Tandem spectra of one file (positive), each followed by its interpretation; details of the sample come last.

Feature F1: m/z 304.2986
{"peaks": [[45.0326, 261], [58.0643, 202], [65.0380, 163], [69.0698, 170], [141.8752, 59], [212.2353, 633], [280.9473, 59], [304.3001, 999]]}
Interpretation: By mass alone: 69.0698 C5H9+, 65.0380 C5H5+, 58.0643 C3H8N+. Eluted at 18.9 min. Energy setting: 20.

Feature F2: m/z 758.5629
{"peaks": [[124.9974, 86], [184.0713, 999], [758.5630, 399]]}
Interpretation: Tentatively the lipid PC 34:2 (C42H80NO8P, [M+H]+). Estimated probability 0.53. Eluted at 18.9 min. Energy setting: 20.
Annotated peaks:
  184.0713 C5H15NO4P+
  758.5630 C42H81NO8P+ precursor

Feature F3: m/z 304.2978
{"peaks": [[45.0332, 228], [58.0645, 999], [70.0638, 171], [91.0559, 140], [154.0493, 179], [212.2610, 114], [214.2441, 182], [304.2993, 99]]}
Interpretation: Likely Benzododecinium, CCCCCCCCCCCC[N+](C)(C)Cc1ccccc1 or a close isomer (C21H38N, [M]+). This scan alone may not settle the call. Estimated probability 0.87. Eluted at 18.9 min. Energy setting: 20.
Chance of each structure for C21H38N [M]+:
  Benzododecinium, CCCCCCCCCCCC[N+](C)(C)Cc1ccccc1 (87%)
  something else (13%)
Annotated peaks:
  58.0645 C3H8N+
  70.0638 C4H8N+
  304.2993 C21H38N+ precursor

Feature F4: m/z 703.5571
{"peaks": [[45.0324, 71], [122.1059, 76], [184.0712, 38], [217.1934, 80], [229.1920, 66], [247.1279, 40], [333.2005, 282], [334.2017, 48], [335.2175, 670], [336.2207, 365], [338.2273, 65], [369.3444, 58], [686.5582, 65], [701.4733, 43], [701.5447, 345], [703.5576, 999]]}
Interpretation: Likely formula C45H76O4 ([M+Na]+, ion C45H76NaO4+). This scan alone may not settle the call. Estimated probability 0.70. Eluted at 18.9 min. Energy setting: 20.
Annotated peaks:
  45.0324 C2H5O+
  217.1934 C16H25+
  247.1279 C13H20NaO3+
  333.2005 C18H30NaO4+
  335.2175 C18H32NaO4+
  703.5576 C45H76NaO4+ precursor

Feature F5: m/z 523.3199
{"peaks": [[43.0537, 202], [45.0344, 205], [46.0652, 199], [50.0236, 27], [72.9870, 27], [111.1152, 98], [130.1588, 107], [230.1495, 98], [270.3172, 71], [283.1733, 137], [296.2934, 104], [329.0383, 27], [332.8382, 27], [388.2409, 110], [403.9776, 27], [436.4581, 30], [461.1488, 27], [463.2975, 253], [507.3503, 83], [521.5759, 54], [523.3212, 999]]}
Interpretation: By mass alone: 46.0652 C2H8N+, 43.0537 C3H7+. Eluted at 18.9 min. Energy setting: 20.

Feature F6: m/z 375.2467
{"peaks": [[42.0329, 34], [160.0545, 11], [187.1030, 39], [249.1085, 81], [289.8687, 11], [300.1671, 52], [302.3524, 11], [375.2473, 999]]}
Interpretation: Best ion formula, uncertain: C21H36NaO4+. Estimated probability 0.58. Eluted at 18.9 min. Energy setting: 20.
Annotated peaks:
  249.1085 C12H18NaO4+
  375.2473 C21H36NaO4+ precursor

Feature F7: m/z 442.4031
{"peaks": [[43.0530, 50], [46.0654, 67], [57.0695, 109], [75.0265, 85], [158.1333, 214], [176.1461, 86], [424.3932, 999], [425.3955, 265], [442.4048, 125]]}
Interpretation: Ranked ion formulas (unconfirmed): C27H56NOS+ (score 0.27, explains 35%). Neutral losses: H2O to 424.3932. By mass alone: 57.0695 C4H9+. Eluted at 18.9 min. Energy setting: 20.

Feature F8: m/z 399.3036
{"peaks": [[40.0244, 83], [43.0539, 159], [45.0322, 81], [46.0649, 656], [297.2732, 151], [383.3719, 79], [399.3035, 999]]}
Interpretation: By mass alone: 46.0649 C2H8N+, 43.0539 C3H7+. Eluted at 18.9 min. Energy setting: 20.

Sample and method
Organism: Homo sapiens
MS platform: Bruker TIMS tof MS
Material: urine
Extract: FASP residue (concentrate)
Run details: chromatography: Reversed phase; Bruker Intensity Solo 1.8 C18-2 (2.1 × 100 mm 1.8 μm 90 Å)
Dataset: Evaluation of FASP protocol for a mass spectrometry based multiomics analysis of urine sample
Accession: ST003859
